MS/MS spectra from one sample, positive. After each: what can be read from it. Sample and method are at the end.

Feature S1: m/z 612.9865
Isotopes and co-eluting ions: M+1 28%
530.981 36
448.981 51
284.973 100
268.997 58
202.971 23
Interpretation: Likely inorganic or metal-containing ion. Elutes at 17.9 min. Collision energy 20.

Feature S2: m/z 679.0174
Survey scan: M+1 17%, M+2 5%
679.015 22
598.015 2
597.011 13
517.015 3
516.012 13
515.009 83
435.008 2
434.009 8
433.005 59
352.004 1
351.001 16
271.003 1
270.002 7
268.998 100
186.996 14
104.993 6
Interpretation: Reads as salt cluster ion (C16H24O16Na9+). Elutes at 17.4 min. Collision energy 20.

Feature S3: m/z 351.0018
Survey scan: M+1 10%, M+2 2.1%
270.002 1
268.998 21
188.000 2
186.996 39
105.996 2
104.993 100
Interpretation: Reads as salt cluster ion (C8H12O8Na5+). Elutes at 17.5 min. Collision energy 20.

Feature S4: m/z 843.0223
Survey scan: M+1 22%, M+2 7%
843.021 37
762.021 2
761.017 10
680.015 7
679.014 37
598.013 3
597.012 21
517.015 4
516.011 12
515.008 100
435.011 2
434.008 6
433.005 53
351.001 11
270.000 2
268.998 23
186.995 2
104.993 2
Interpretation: Reads as salt cluster ion (C20H30O20Na11+). Elutes at 17.4 min. Collision energy 20.

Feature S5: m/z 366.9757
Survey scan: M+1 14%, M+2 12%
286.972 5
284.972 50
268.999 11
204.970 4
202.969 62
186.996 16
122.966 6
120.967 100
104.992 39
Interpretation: Reads as salt cluster ion (C6H12O10PNa4+). Elutes at 17.9 min. Collision energy 20.

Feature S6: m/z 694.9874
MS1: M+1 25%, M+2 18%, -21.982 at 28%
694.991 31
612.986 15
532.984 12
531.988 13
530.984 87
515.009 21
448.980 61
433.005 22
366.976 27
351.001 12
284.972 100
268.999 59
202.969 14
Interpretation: Reads as salt cluster ion (C14H24O18PNa8+). Elutes at 17.9 min. Collision energy 20.

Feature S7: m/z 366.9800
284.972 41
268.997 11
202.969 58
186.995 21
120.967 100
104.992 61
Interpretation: Likely inorganic or metal-containing ion. Elutes at 17.9 min. Collision energy 20.

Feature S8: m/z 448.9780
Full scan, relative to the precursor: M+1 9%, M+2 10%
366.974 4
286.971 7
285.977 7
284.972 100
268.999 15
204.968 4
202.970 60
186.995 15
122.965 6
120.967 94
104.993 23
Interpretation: Likely inorganic or metal-containing ion. Elutes at 18.0 min. Collision energy 20.

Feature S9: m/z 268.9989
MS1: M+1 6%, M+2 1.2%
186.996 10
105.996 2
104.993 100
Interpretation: Reads as salt cluster ion (C6H9O6Na4+). Elutes at 17.6 min. Collision energy 20.

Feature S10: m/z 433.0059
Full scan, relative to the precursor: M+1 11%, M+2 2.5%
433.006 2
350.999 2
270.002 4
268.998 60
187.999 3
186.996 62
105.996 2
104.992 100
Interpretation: Reads as salt cluster ion (C10H15O10Na6+). Elutes at 17.5 min. Collision energy 20.

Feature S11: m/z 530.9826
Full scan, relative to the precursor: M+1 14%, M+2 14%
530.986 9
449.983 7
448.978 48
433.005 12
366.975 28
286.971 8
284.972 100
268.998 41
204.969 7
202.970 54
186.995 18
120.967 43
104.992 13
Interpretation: Likely inorganic or metal-containing ion. Elutes at 17.9 min. Collision energy 20.

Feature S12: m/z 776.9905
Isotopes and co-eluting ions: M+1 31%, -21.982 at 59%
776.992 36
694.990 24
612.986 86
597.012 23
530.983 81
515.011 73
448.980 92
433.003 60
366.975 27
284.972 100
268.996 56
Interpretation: Reads as salt cluster ion (C16H27O20PNa9+). Elutes at 17.9 min. Collision energy 20.

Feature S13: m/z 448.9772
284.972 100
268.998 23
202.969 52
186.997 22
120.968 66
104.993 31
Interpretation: Likely inorganic or metal-containing ion. Elutes at 17.9 min. Collision energy 20.

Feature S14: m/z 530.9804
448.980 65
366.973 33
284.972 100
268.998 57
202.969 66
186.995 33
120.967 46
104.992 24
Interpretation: Likely inorganic or metal-containing ion. Elutes at 17.9 min. Collision energy 20.

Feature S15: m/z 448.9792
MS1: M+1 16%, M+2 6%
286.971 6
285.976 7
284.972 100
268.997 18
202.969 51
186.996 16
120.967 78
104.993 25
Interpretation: Likely inorganic or metal-containing ion. Elutes at 17.9 min. Collision energy 20.

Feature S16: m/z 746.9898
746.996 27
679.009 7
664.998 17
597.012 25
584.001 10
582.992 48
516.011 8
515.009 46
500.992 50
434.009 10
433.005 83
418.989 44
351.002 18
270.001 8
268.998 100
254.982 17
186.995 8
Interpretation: Reads as salt cluster ion (C16H25O18ClNa9+). This scan alone may not settle the call. Elutes at 17.8 min. Collision energy 20.

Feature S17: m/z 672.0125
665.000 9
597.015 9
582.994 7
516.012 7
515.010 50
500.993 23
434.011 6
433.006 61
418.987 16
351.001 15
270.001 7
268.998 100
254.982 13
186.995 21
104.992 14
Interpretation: Likely multiply charged ion. This ion alone may not settle the call. Elutes at 17.6 min. Collision energy 20.

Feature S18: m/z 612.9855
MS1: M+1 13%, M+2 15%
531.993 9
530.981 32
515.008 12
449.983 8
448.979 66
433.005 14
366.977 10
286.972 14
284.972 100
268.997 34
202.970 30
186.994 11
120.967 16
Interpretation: Likely inorganic or metal-containing ion. Elutes at 17.9 min. Collision energy 20.

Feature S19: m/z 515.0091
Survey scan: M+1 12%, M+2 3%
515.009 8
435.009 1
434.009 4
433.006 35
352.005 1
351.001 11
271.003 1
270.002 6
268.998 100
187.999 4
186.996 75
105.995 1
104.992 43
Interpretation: Reads as salt cluster ion (C12H18O12Na7+). This scan alone may not settle the call. Elutes at 17.5 min. Collision energy 20.

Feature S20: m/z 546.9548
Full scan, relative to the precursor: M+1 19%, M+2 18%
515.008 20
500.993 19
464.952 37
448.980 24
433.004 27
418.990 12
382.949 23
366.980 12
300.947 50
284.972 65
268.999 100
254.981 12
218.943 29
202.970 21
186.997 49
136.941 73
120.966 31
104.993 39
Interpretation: Likely inorganic or metal-containing ion. Elutes at 18.0 min. Collision energy 20.

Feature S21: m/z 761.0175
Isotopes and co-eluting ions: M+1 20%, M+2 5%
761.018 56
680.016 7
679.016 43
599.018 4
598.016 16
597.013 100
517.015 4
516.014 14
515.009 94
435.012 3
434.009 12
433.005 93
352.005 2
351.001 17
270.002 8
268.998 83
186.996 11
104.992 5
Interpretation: Reads as salt cluster ion (C18H27O18Na10+). Elutes at 17.4 min. Collision energy 20.

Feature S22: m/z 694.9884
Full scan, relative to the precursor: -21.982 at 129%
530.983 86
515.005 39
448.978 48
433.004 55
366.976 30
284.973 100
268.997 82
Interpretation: Reads as salt cluster ion (C14H24O18PNa8+). Elutes at 17.9 min. Collision energy 20.

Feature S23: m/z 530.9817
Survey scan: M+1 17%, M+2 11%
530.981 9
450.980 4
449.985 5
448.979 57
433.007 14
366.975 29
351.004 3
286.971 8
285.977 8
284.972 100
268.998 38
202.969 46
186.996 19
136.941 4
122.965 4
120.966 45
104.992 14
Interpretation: Likely inorganic or metal-containing ion. Elutes at 18.0 min. Collision energy 20.

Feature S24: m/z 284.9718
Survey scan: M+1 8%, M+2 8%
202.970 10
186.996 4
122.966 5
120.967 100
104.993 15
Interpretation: Likely inorganic or metal-containing ion. Elutes at 18.0 min. Collision energy 20.

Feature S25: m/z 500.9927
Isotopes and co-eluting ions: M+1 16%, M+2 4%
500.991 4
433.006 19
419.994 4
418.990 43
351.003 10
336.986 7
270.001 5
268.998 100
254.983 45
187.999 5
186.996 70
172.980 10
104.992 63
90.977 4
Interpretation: Candidate ion formulas, none certain: C13H13N2O17S+ (score 0.12, explains 97%). Elutes at 17.3 min. Collision energy 20.

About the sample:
Sample origin: Homo sapiens
MS platform: Bruker Impact II QqTOF
Method: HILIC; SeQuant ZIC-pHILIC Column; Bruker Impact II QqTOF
Clinical group: compensated NAFLD-related cirrhosis
Material: serum
Sample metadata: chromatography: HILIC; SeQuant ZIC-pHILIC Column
Data set: Cirrhosis-related metabolomics study
Accession: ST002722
